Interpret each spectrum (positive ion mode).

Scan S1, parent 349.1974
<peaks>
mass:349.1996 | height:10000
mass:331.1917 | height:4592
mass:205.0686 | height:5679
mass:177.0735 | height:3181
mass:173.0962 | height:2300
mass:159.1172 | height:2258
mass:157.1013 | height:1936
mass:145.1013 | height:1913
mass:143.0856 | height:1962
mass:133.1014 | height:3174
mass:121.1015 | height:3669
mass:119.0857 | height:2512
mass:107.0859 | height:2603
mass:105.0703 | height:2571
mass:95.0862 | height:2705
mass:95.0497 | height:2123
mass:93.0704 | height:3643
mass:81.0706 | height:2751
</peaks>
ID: Small ions: 159.1172 C12H15+, 157.1013 C12H13+, 145.1013 C11H13+, 143.0856 C11H11+, 133.1014 C10H13+, 121.1015 C9H13+, 119.0857 C9H11+, 107.0859 C8H11+, 105.0703 C8H9+, 95.0862 C7H11+, 95.0497 C6H7O+, 93.0704 C7H9+, 81.0706 C6H9+. No formula scored well. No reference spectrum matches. Elutes at 267 s.

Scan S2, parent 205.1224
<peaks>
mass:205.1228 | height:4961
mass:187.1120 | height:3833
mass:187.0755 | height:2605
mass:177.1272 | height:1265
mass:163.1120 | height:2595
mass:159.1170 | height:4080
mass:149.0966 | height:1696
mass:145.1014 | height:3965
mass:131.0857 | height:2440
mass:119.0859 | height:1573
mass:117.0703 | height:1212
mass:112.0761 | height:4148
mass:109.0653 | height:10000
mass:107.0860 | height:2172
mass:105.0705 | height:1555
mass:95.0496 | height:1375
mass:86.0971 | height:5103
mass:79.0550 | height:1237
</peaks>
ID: Losses from the precursor: H2O to 187.1120, C2H2O to 163.1120, CH2O2 to 159.1170, C2H4O2 to 145.1014. Small ions: 159.1170 C12H15+, 149.0966 C10H13O+, 145.1014 C11H13+, 131.0857 C10H11+, 119.0859 C9H11+, 117.0703 C9H9+, 109.0653 C7H9O+, 107.0860 C8H11+, 105.0705 C8H9+, 95.0496 C6H7O+, 86.0971 C5H12N+, 79.0550 C6H7+. Commonly read as 86.0971 (leucine or isoleucine immonium), though other structures fit. No formula scored well. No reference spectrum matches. Elutes at 264 s.

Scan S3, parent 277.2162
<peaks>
mass:277.2161 | height:10000 | label:C18H29O2+ precursor
mass:159.1171 | height:1963 | label:C12H15+
mass:157.0498 | height:5854
mass:151.1119 | height:1926 | label:C10H15O+
mass:149.0962 | height:2188 | label:C10H13O+
mass:145.1013 | height:2102 | label:C11H13+
mass:135.1171 | height:2725 | label:C10H15+
mass:133.1014 | height:2410 | label:C10H13+
mass:131.0859 | height:2507 | label:C10H11+
mass:121.1015 | height:3496 | label:C9H13+
mass:119.0858 | height:2369 | label:C9H11+
mass:107.0861 | height:5171 | label:C8H11+
mass:105.0704 | height:3245 | label:C8H9+
mass:95.0861 | height:2747 | label:C7H11+
mass:93.0705 | height:5845 | label:C7H9+
mass:91.0548 | height:2318 | label:C7H7+
mass:81.0706 | height:3499 | label:C6H9+
mass:79.0550 | height:2979 | label:C6H7+
</peaks>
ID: Composition C18H29O2+; not identified further. Confidence 1.00. Elutes at 262 s.

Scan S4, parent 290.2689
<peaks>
mass:290.2690 | height:10000 | label:C16H36NO3+ precursor
mass:273.1856 | height:126
mass:272.2593 | height:229 | label:C16H34NO2+ loss of H2O
mass:255.1591 | height:818
mass:242.2480 | height:4316 | label:C15H32NO+ loss of CH4O2
mass:237.1492 | height:291
mass:227.1835 | height:635
mass:226.1804 | height:120
mass:219.1371 | height:126
mass:209.1533 | height:160
mass:181.1588 | height:202
mass:125.0603 | height:230
mass:122.0816 | height:696 | label:C4H12NO3+
mass:118.0868 | height:368 | label:C5H12NO2+
mass:107.0861 | height:153
mass:93.0705 | height:132
mass:88.0763 | height:840 | label:C4H10NO+
mass:81.0705 | height:159
</peaks>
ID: Best ion formula, uncertain: C16H36NO3+. Confidence 0.70. Elutes at 260 s.

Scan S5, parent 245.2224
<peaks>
mass:245.2232 | height:2642 | label:C13H29N2O2+ precursor
mass:227.1071 | height:975
mass:203.1069 | height:1854
mass:195.1018 | height:616
mass:187.0969 | height:760
mass:185.0962 | height:692
mass:181.0865 | height:638
mass:171.1170 | height:823
mass:157.1011 | height:584
mass:156.1385 | height:10000 | label:C9H18NO+ loss of C4H11NO
mass:153.0911 | height:946
mass:139.0757 | height:1003
mass:135.0807 | height:521
mass:130.1592 | height:1426 | label:C8H20N+
mass:111.0445 | height:589 | label:C6H7O2+
mass:100.0761 | height:1090 | label:C5H10NO+
mass:93.0704 | height:524 | label:C7H9+
mass:81.0706 | height:506 | label:C6H9+
</peaks>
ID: Best ion formula, uncertain: C13H29N2O2+. Confidence 0.78. Elutes at 270 s.

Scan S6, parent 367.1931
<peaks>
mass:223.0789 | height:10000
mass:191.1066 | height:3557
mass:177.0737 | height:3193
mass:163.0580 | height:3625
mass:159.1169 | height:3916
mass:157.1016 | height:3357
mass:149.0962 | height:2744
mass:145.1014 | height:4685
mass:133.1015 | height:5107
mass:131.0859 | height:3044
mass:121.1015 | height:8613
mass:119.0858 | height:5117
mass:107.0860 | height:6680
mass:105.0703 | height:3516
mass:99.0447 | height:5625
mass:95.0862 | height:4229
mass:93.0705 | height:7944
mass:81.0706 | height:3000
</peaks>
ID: Small ions: 159.1169 C12H15+, 157.1016 C12H13+, 145.1014 C11H13+, 133.1015 C10H13+, 131.0859 C10H11+, 121.1015 C9H13+, 119.0858 C9H11+, 107.0860 C8H11+, 105.0703 C8H9+, 99.0447 C5H7O2+, 95.0862 C7H11+, 93.0705 C7H9+, 81.0706 C6H9+. Formula candidates: C20H31O4S+ 0.09. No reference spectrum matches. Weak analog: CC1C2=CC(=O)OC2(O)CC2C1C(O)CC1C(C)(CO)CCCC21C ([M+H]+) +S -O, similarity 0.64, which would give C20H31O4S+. Elutes at 265 s.

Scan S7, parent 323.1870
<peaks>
mass:323.1850 | height:10000 | label:C18H27O5+ precursor
mass:305.2243 | height:2332
mass:305.1751 | height:4553 | label:C18H25O4+ loss of H2O
mass:287.1653 | height:2512 | label:C18H23O3+ loss of 2 H2O
mass:273.1963 | height:5737
mass:259.1700 | height:3403 | label:C17H23O2+ loss of CH2O2 + H2O
mass:209.0804 | height:2498
mass:135.0809 | height:2343 | label:C9H11O+
mass:133.1015 | height:3293 | label:C10H13+
mass:123.0809 | height:2161 | label:C8H11O+
mass:121.1016 | height:2311 | label:C9H13+
mass:121.0652 | height:3699 | label:C8H9O+
mass:119.0859 | height:2556 | label:C9H11+
mass:109.1016 | height:2134 | label:C8H13+
mass:109.0651 | height:2703 | label:C7H9O+
mass:107.0860 | height:3074 | label:C8H11+
mass:95.0862 | height:2561 | label:C7H11+
mass:93.0705 | height:4148 | label:C7H9+
</peaks>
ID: Composition C18H27O5+; not identified further. Confidence 1.00. Elutes at 261 s.

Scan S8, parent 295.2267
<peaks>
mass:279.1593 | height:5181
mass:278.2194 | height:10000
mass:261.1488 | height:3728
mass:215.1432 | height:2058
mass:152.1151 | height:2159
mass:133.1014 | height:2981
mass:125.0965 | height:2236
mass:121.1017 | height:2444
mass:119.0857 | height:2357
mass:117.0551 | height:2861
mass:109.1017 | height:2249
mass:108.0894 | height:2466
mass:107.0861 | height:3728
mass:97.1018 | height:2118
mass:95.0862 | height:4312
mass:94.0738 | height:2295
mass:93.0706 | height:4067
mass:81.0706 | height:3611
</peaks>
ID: Small ions: 133.1014 C10H13+, 125.0965 C8H13O+, 121.1017 C9H13+, 119.0857 C9H11+, 117.0551 C5H9O3+, 109.1017 C8H13+, 107.0861 C8H11+, 97.1018 C7H13+, 95.0862 C7H11+, 93.0706 C7H9+, 81.0706 C6H9+. No formula scored well. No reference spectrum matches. Elutes at 262 s.

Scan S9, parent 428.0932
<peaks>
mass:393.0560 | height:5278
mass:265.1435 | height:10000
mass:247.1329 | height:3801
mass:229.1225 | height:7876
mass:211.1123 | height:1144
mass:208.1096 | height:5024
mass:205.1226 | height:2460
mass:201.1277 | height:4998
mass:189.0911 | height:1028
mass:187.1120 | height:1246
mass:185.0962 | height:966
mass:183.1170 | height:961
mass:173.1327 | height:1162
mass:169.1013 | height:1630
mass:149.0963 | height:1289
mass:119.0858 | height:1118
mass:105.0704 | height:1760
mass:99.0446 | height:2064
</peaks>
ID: Small ions: 173.1327 C13H17+, 169.1013 C13H13+, 119.0858 C9H11+, 105.0704 C8H9+, 99.0446 C5H7O2+. No formula scored well. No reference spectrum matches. Elutes at 267 s.

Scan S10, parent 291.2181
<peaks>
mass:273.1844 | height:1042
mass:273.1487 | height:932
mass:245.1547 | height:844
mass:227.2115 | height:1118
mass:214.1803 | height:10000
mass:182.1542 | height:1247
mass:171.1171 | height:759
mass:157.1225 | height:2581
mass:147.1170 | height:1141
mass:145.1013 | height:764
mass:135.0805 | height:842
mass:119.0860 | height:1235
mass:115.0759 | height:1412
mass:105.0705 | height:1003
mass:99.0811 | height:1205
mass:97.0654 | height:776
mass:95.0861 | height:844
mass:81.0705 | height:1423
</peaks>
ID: Small ions: 115.0759 C6H11O2+, 99.0811 C6H11O+, 81.0705 C6H9+. No formula scored well. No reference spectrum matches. Elutes at 269 s.

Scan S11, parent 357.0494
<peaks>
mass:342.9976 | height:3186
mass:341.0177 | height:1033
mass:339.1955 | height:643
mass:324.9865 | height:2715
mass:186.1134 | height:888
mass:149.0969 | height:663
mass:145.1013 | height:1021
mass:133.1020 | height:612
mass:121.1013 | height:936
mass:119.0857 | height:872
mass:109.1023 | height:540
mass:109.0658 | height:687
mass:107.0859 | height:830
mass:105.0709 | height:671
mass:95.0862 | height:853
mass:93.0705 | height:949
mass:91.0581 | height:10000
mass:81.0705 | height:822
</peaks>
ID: Small ions: 149.0969 C10H13O+, 145.1013 C11H13+, 133.1020 C10H13+, 121.1013 C9H13+, 119.0857 C9H11+, 109.1023 C8H13+, 109.0658 C7H9O+, 107.0859 C8H11+, 105.0709 C8H9+, 95.0862 C7H11+, 93.0705 C7H9+, 81.0705 C6H9+. No formula scored well. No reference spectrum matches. Elutes at 273 s.

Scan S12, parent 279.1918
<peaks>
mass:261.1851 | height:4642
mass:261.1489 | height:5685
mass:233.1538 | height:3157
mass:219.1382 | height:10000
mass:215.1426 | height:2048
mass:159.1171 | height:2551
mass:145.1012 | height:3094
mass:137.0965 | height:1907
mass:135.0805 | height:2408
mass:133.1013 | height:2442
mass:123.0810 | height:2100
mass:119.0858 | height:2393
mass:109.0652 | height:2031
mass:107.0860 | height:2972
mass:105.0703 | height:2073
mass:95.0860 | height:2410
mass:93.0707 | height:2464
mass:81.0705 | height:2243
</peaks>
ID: Small ions: 95.0860 C7H11+, 81.0705 C6H9+. No formula scored well. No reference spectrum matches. Elutes at 267 s.

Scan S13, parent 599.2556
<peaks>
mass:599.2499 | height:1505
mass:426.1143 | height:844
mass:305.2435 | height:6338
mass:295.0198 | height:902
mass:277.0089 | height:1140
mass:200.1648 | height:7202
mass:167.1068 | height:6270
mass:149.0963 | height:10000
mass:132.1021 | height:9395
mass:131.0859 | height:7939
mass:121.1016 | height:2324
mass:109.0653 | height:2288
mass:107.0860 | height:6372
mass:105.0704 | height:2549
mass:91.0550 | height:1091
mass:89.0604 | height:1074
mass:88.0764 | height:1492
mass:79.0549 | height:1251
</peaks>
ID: Small ions: 131.0859 C10H11+, 121.1016 C9H13+, 109.0653 C7H9O+, 107.0860 C8H11+, 105.0704 C8H9+, 91.0550 C7H7+, 89.0604 C4H9O2+, 88.0764 C4H10NO+, 79.0549 C6H7+. No formula scored well. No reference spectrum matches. Elutes at 274 s.

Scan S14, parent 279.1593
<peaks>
mass:279.1591 | height:10000 | label:C14H24NaO4+ precursor
mass:261.1851 | height:3906
mass:261.1490 | height:4905
mass:243.1383 | height:2495
mass:233.1535 | height:2649
mass:219.1378 | height:4570
mass:166.1229 | height:2893
mass:159.1169 | height:2434 | label:C12H15+
mass:145.1013 | height:2681 | label:C11H13+
mass:135.0808 | height:2805 | label:C9H11O+
mass:133.1012 | height:2534 | label:C10H13+
mass:123.0809 | height:2922 | label:C8H11O+
mass:119.0859 | height:3479 | label:C9H11+
mass:107.0860 | height:3254 | label:C8H11+
mass:105.0702 | height:2466 | label:C8H9+
mass:95.0860 | height:2686 | label:C7H11+
mass:93.0706 | height:2803 | label:C7H9+
mass:81.0706 | height:2457 | label:C6H9+
</peaks>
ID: Best ion formula, uncertain: C14H24NaO4+. Confidence 0.74. Elutes at 268 s.

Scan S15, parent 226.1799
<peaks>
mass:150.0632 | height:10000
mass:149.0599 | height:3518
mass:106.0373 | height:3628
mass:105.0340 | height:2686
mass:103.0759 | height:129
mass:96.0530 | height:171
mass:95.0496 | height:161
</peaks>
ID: Best ion formula, uncertain: C13H24NO2+. This scan alone may not settle the call. Some main peaks are unassigned, so the spectrum may be mixed. Elutes at 271 s.

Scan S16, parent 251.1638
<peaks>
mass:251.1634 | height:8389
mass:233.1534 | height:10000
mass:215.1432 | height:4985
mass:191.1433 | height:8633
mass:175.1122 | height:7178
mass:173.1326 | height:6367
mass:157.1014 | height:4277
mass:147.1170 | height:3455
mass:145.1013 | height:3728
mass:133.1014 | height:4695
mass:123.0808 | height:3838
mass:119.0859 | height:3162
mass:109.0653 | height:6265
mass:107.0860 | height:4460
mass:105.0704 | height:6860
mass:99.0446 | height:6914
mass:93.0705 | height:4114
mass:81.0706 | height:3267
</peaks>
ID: Losses from the precursor: H2O to 233.1534, 2 H2O to 215.1432, C2H4O2 to 191.1433. Small ions: 173.1326 C13H17+, 147.1170 C11H15+, 145.1013 C11H13+, 133.1014 C10H13+, 123.0808 C8H11O+, 119.0859 C9H11+, 109.0653 C7H9O+, 107.0860 C8H11+, 105.0704 C8H9+, 99.0446 C5H7O2+, 93.0705 C7H9+, 81.0706 C6H9+. No formula scored well. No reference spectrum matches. Elutes at 270 s.

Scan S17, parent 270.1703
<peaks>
mass:253.1434 | height:2074
mass:252.1682 | height:1983
mass:242.1470 | height:2152
mass:235.1333 | height:1779 | label:C14H19O3+ loss of H2O + NH3
mass:234.1573 | height:5703
mass:224.1362 | height:5004
mass:212.1649 | height:1554 | label:C12H22NO2+ loss of C2H2O2
mass:207.1381 | height:2866 | label:C13H19O2+ loss of CH5NO2
mass:206.1625 | height:10000
mass:192.1104 | height:2830
mass:172.1331 | height:2627 | label:C9H18NO2+ loss of C5H6O2
mass:149.0601 | height:2461
mass:143.0734 | height:1512
mass:125.0964 | height:2960 | label:C8H13O+
mass:109.1017 | height:7304 | label:C8H13+
mass:107.0860 | height:2174 | label:C8H11+
mass:97.1018 | height:4354 | label:C7H13+
mass:83.0863 | height:1949 | label:C6H11+
</peaks>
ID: Composition C14H24NO4+; not identified further. Confidence 0.97. Elutes at 272 s.

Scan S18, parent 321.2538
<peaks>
mass:321.2544 | height:7490 | label:C19H33N2O2+ precursor
mass:303.2435 | height:10000 | label:C19H31N2O+ loss of H2O
mass:303.1596 | height:644
mass:285.1493 | height:425
mass:275.2484 | height:1848 | label:C18H31N2+ loss of CH2O2
mass:275.1643 | height:341
mass:257.1533 | height:469
mass:215.1425 | height:343
mass:159.1167 | height:406 | label:C12H15+
mass:147.1157 | height:320
mass:145.1013 | height:343
mass:133.1014 | height:478 | label:C10H13+
mass:131.0860 | height:359
mass:121.1002 | height:377
mass:119.0861 | height:492 | label:C9H11+
mass:107.0847 | height:392
mass:105.0690 | height:670
mass:93.0692 | height:334
</peaks>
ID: Likely formula C19H32N2O2 ([M+H]+, ion C19H33N2O2+). This scan alone may not settle the call. Confidence 0.82. Elutes at 266 s.

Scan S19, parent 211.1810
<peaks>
mass:211.1808 | height:8203 | label:C12H23N2O+ precursor
mass:175.1484 | height:123
mass:133.1015 | height:118
mass:129.1025 | height:961 | label:C6H13N2O+ (*NC(=O)N1CCCCC1)
mass:112.0761 | height:4641 | label:C6H10NO+ (*C(=O)N1CCCCC1)
mass:107.0860 | height:116
mass:95.0862 | height:136
mass:86.0971 | height:10000 | label:C5H12N+ (*N1CCCCC1)
mass:83.0862 | height:287
</peaks>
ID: [M+H]+ of C12H22N2O, probably N-cyclohexylpiperidine-1-carboxamide, O=C(NC1CCCCC1)N1CCCCC1. Confidence 0.72. Elutes at 280 s.
Candidates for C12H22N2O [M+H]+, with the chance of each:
- N-cyclohexylpiperidine-1-carboxamide, O=C(NC1CCCCC1)N1CCCCC1 72%
- not listed 28%

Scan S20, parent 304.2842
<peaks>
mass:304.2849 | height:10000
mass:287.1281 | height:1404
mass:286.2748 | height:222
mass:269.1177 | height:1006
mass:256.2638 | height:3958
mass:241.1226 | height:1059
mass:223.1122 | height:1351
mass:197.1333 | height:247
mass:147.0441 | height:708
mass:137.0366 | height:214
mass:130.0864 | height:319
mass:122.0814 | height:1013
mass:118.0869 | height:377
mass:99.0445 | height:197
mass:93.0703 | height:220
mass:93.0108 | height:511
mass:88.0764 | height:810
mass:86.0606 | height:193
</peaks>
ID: Likely formula C17H37NO3 ([M+H]+, ion C17H38NO3+). Elutes at 273 s.

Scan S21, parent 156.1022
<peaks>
mass:156.1021 | height:10000 | label:C8H14NO2+ precursor
mass:154.0704 | height:1036
mass:132.8876 | height:211
mass:128.0710 | height:8809 | label:C6H10NO2+ loss of C2H4
mass:119.0492 | height:332
mass:112.0837 | height:231
mass:110.1049 | height:424
mass:96.0897 | height:255
mass:86.0970 | height:349
mass:84.0815 | height:1085 | label:C5H10N+ loss of C3H4O2
mass:82.0736 | height:333
</peaks>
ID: Likely formula C8H13NO2 ([M+H]+, ion C8H14NO2+). Confidence 0.70. Elutes at 278 s.

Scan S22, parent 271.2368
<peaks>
mass:271.2386 | height:3955 | label:C15H31N2O2+ precursor
mass:253.2000 | height:757
mass:230.2478 | height:129
mass:156.1386 | height:1178 | label:C9H18NO+
mass:146.1542 | height:938 | label:C8H20NO+
mass:133.1012 | height:143
mass:130.1594 | height:10000 | label:C8H20N+
mass:128.1073 | height:158
mass:119.0859 | height:183
mass:109.1015 | height:137
mass:107.0860 | height:140
mass:100.0762 | height:194
mass:98.0604 | height:145
mass:95.0860 | height:170
mass:93.0704 | height:143
mass:86.0972 | height:275
mass:84.0813 | height:172
mass:81.0706 | height:551 | label:C6H9+
</peaks>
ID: Likely formula C15H30N2O2 ([M+H]+, ion C15H31N2O2+). Confidence 0.72. Elutes at 280 s.
Candidates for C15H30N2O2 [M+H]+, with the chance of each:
- 1,1-dibutyl-3-(4-hydroxycyclohexyl)urea, CCCCN(CCCC)C(=O)NC1CCC(O)CC1 37%
- 3-(4-hydroxycyclohexyl)-1,1-bis(2-methylpropyl)urea, CC(C)CN(CC(C)C)C(=O)NC1CCC(O)CC1 7%
- not listed 56%

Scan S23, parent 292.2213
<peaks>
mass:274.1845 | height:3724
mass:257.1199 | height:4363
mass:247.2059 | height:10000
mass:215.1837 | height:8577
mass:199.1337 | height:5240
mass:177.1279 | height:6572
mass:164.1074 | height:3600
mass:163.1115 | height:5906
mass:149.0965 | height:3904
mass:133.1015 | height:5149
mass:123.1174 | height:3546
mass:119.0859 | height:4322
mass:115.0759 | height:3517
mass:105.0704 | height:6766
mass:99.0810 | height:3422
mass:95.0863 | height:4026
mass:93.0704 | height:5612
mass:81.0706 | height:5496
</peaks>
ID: Small ions: 81.0706 C6H9+. No formula scored well. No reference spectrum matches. Elutes at 268 s.

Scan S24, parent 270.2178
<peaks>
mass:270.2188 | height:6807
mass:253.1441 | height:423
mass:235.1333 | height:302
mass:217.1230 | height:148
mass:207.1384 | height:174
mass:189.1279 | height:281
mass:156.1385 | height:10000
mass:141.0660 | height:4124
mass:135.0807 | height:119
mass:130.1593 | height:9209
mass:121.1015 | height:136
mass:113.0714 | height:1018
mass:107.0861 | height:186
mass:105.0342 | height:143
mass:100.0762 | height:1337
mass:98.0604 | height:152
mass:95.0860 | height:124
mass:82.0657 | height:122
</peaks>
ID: Formula candidates: C14H28N3O2+ 0.75. The first would be C14H27N3O2 as [M+H]+. Assuming C14H28N3O2+: peaks explained: 156.1385 C9H18NO+, 141.0660 C6H9N2O2+, 130.1593 C8H20N+, 113.0714 C5H9N2O+, 100.0762 C5H10NO+. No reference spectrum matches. Elutes at 261 s.

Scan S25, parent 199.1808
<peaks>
mass:199.1808 | height:10000 | label:C11H23N2O+ precursor
mass:181.1224 | height:1028
mass:167.1070 | height:1101
mass:149.0963 | height:3892
mass:131.0859 | height:515
mass:121.1015 | height:4692 | label:C9H13+ loss of C2H10N2O
mass:117.1026 | height:2083 | label:C5H13N2O+ loss of C6H10
mass:112.0761 | height:1201 | label:C6H10NO+ loss of C5H13N
mass:109.0652 | height:1276 | label:C7H9O+ loss of C4H14N2
mass:107.0860 | height:4741 | label:C8H11+ loss of C3H12N2O
mass:105.0704 | height:944 | label:C8H9+ loss of C3H14N2O
mass:100.1126 | height:1675 | label:C6H14N+ loss of C5H9NO
mass:100.0762 | height:3108 | label:C5H10NO+ loss of C6H13N
mass:93.0704 | height:955 | label:C7H9+
mass:86.0971 | height:2539 | label:C5H12N+
mass:83.0862 | height:1068 | label:C6H11+
mass:81.0706 | height:638 | label:C6H9+
mass:79.0549 | height:496 | label:C6H7+
</peaks>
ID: Likely formula C11H22N2O ([M+H]+, ion C11H23N2O+). Confidence 0.86. Elutes at 274 s.

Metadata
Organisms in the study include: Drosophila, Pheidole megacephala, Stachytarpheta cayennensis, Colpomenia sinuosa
Instrument: Q Exactive
Method: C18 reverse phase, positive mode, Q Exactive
Latitude and longitude as deposited: 21.64 N, 158.07 W
Material: seawater dissolved organic matter
Extract: methanol (100%)
Project: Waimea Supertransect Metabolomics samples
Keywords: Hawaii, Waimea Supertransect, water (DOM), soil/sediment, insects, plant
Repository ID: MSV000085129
